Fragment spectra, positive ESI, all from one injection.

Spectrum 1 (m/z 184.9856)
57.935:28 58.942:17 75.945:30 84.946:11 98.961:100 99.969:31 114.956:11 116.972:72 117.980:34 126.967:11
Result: Reads as inorganic or metal-containing ion. Confidence 0.80. Retention 14.8 min.

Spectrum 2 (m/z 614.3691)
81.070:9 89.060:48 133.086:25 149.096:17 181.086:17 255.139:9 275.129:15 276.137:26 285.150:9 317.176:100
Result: Tentative composition C35H52NO8+. Retention 14.6 min.

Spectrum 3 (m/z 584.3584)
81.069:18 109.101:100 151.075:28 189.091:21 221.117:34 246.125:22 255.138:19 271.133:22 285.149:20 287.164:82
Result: Tentative composition C34H50NO7+. Confidence 0.59. Retention 14.8 min.
Peak formulas, by exact mass: m/z 81.069 C6H9+; m/z 109.101 C8H13+; m/z 151.075 C9H11O2+; m/z 189.091 C12H13O2+; m/z 221.117 C13H17O3+; m/z 246.125 C15H18O3+•; m/z 255.138 C17H19O2+; m/z 271.133 C17H19O3+; m/z 285.149 C18H21O3+; m/z 287.164 C18H23O3+

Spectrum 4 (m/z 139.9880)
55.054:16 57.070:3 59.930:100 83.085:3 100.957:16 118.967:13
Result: Reads as inorganic or metal-containing ion. A better scan would help confirm this. Confidence 0.78. Retention 14.6 min.

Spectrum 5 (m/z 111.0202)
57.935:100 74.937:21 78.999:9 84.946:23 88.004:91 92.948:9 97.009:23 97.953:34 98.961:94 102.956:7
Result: Reads as inorganic or metal-containing ion. Confidence 0.80. Retention 14.7 min.

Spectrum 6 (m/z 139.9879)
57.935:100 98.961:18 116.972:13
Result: Reads as inorganic or metal-containing ion. Confidence 0.80. Retention 14.7 min.

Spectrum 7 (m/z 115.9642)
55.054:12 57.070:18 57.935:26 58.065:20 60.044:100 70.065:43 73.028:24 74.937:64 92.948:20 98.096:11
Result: Likely nickel adduct ion: NiC2H4NO+. A better scan would help confirm this. Confidence 0.85. Retention 14.6 min.

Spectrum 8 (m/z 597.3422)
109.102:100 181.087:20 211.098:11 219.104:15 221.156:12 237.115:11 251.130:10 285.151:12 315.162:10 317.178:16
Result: No confident formula. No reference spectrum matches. Retention 14.7 min.

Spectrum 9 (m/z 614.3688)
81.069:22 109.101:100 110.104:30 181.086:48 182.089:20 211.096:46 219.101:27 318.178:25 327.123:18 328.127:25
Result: Tentative composition C35H52NO8+. Confidence 0.57. Retention 14.8 min.
Peak formulas, by exact mass: m/z 81.069 C6H9+; m/z 109.101 C8H13+; m/z 181.086 C10H13O3+; m/z 211.096 C11H15O4+; m/z 219.101 C13H15O3+; m/z 327.123 C19H19O5+

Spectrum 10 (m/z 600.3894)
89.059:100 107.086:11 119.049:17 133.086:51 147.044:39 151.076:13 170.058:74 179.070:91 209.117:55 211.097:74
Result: Tentative composition C35H54NO7+. Confidence 0.57. Retention 14.7 min.
Peak formulas, by exact mass: m/z 107.086 C8H11+; m/z 119.049 C8H7O+; m/z 147.044 C9H7O2+; m/z 151.076 C9H11O2+; m/z 170.058 C8H10O4+•; m/z 179.070 C10H11O3+; m/z 209.117 C12H17O3+; m/z 211.097 C11H15O4+

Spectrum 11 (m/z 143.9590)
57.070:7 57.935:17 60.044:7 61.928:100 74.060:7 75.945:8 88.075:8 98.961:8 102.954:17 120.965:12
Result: Reads as inorganic or metal-containing ion. Confidence 0.80. Retention 14.8 min.

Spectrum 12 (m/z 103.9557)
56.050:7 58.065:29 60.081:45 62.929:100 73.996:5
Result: No confident formula. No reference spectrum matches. Retention 14.6 min.

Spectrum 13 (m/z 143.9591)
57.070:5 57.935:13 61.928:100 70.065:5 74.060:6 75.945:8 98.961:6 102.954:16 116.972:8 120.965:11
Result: Reads as inorganic or metal-containing ion. Confidence 0.80. Retention 14.7 min.

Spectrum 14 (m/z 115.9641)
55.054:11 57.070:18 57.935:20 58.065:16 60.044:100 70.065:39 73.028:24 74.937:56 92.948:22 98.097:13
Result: Likely nickel adduct ion: NiC2H4NO+. A better scan would help confirm this. Confidence 0.85. Retention 14.7 min.

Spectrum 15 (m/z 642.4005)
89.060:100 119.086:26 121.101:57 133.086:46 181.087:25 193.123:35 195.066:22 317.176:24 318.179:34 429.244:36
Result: Tentative composition C37H56NO8+. Confidence 0.57. Retention 14.6 min.
Peak formulas, by exact mass: m/z 119.086 C9H11+; m/z 121.101 C9H13+; m/z 181.087 C10H13O3+; m/z 193.123 C12H17O2+; m/z 195.066 C10H11O4+

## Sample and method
Organism or sample type: Piper
Acquired on: Orbitrap ID-X
Study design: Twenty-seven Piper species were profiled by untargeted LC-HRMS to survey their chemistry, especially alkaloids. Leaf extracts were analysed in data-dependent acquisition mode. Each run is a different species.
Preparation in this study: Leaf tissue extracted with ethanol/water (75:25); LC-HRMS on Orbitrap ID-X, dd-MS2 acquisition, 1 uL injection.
Run details: extract: ethanol/water 75:25; method: LC-HRMS Orbitrap ID-X, dd-MS2, 1 uL injection; material: leaf
Data set: Piper Plants LC-HRMS Screening
Tags: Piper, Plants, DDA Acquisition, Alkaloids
